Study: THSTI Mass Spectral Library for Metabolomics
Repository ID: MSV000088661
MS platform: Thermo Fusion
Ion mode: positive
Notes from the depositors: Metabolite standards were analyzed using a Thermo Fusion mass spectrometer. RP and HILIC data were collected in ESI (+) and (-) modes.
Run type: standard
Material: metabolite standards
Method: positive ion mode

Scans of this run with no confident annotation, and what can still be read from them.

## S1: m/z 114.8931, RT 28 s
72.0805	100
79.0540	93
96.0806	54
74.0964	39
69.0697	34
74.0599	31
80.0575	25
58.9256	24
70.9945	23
No confident match or formula.

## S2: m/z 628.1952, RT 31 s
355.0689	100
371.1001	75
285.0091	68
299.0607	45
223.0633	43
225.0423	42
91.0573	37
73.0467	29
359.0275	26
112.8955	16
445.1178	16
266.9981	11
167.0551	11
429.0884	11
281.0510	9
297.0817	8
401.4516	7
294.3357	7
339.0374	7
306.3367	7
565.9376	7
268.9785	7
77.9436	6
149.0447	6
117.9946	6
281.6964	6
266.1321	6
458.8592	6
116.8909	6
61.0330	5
Likely siloxane background ion. Confidence 0.95.

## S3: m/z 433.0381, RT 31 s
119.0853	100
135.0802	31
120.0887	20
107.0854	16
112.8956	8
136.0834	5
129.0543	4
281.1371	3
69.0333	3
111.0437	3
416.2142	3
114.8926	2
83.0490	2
By mass alone: 135.0802 C9H11O+, 119.0853 C9H11+, 107.0854 C8H11+. Candidate ion formulas, none certain: C12H18O15P+, score 0.43; C17H14NaO12+, score 0.28.

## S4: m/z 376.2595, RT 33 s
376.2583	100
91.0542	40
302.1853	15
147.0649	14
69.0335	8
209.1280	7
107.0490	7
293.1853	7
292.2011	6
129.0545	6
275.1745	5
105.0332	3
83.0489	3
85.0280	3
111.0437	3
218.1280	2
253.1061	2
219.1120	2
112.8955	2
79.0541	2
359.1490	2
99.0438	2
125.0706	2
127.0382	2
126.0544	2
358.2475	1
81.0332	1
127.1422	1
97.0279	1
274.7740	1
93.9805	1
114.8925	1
[M+H]+ of C21H33N3O3; a weak lead is CC(C)(C)C(=O)Nc1cc(NC(=O)C(C)(C)C)cc(NC(=O)C(C)(C)C)c1 or something close to it. Confidence 0.51.
Possible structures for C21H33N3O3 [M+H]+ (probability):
  CC(C)(C)C(=O)Nc1cc(NC(=O)C(C)(C)C)cc(NC(=O)C(C)(C)C)c1, p=0.42
  N-[3,5-bis(2-methylbutanoylamino)phenyl]-2-methylbutanamide, CCC(C)C(=O)Nc1cc(NC(=O)C(C)CC)cc(NC(=O)C(C)CC)c1, p=0.05
  not listed, p=0.53
Peak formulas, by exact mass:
  376.2583 C21H34N3O3+ (precursor)
  293.1853 C16H25N2O3+ (loss of C5H9N)
  292.2011 C16H26N3O2+ (loss of C5H8O)
  219.1120 C12H15N2O2+
  218.1280 C12H16N3O+
  209.1280 C11H17N2O2+
  129.0545 C6H9O3+
  127.0382 C6H7O3+
  125.0706 C6H9N2O+
  111.0437 C6H7O2+
  107.0490 C7H7O+
  105.0332 C7H5O+
  99.0438 C5H7O2+
  91.0542 C7H7+
  85.0280 C4H5O2+
  83.0489 C5H7O+
  79.0541 C6H7+
  69.0335 C4H5O+

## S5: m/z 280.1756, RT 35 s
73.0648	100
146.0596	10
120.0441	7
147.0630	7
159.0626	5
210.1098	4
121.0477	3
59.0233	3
Tentative composition C12H26NO6+. Confidence 0.85.
Peak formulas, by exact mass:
  146.0596 C9H8NO+
  120.0441 C7H6NO+
  73.0648 C4H9O+

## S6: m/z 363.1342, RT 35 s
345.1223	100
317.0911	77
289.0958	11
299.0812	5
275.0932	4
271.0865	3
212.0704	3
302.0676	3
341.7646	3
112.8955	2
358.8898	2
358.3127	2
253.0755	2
Ion C21H19N2O4+, likely [M+H]+ of C21H18N2O4; structure open.

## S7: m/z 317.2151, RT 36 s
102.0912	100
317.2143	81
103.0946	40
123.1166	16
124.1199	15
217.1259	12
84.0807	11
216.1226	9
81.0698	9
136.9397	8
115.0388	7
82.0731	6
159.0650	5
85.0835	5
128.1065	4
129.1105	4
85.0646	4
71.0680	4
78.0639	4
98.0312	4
Ion C16H30NO5+, likely [M+H]+ of C16H29NO5; structure open. What was isolated is the M+1 isotope of that ion. Confidence 0.83.

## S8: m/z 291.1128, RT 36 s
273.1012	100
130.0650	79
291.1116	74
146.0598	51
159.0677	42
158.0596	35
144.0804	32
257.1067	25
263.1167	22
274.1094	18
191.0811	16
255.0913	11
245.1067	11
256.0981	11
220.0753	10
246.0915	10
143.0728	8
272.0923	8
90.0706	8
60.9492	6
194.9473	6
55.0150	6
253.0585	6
Composition C18H15N2O2+; not identified further. Confidence 1.00.
Peak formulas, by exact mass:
  291.1116 C18H15N2O2+ (precursor)
  274.1094 C18H14N2O+•
  255.0913 C18H11N2+ (loss of 2 H2O)
  246.0915 C17H12NO+ (loss of CH3NO)
  245.1067 C17H13N2+ (loss of CH2O2)
  220.0753 C15H10NO+ (loss of C3H5NO)
  191.0811 C10H11N2O2+
  159.0677 C10H9NO+•
  158.0596 C10H8NO+
  146.0598 C9H8NO+
  144.0804 C10H10N+
  130.0650 C9H8N+

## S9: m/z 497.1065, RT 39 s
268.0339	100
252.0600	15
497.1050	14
Candidate ion formulas, none certain: C19H22N4O10P+, score 0.15.

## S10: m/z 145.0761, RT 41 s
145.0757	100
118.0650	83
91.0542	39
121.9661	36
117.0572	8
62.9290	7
Ion C9H9N2+, likely [M+H]+ of C9H8N2; structure open. Confidence 0.87.
Possible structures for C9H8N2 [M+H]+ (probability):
  4-Phenylimidazole, c1ccc(-c2cnc[nH]2)cc1, p=0.06
  3-Aminoquinoline, Nc1cnc2ccccc2c1, p=0.04
  not listed, p=0.90
Peak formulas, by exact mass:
  145.0757 C9H9N2+ (precursor)
  118.0650 C8H8N+ (loss of HCN)
  91.0542 C7H7+ (loss of C2H2N2)

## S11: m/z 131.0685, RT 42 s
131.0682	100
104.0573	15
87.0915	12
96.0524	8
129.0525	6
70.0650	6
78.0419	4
Composition C9H8N+; not identified further. What was isolated is the M+1 isotope of that ion.

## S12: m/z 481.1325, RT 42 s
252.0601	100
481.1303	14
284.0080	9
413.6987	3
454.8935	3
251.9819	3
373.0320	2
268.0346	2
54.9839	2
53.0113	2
No annotation.

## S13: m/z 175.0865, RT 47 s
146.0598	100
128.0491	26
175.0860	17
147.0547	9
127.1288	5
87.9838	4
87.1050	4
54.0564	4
Ion C10H11N2O+, likely [M+H]+ of C10H10N2O; structure open. Confidence 0.86.
Possible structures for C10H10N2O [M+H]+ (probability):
  spiro[1H-indole-3,3'-azetidine]-2-one, O=C1Nc2ccccc2C12CNC2, p=0.13
  O=C1Nc2ccccc2C12CCN2 (in silico), p=0.13
  not listed, p=0.74
Peak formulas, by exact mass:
  175.0860 C10H11N2O+ (precursor)
  147.0547 C8H7N2O+ (loss of C2H4)
  146.0598 C9H8NO+ (loss of CH3N)
  128.0491 C9H6N+ (loss of CH5NO)

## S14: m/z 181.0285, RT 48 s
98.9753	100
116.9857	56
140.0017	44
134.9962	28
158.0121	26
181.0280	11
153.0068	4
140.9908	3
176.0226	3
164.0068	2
Likely calcium adduct ion: CaC6H9N2O2+. Confidence 0.89.

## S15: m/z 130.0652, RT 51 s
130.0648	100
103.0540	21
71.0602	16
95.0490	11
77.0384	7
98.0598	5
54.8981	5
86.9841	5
Composition C9H8N+; not identified further.

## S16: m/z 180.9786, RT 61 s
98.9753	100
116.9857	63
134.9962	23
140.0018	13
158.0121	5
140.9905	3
Likely inorganic or metal-containing ion. Confidence 0.80.
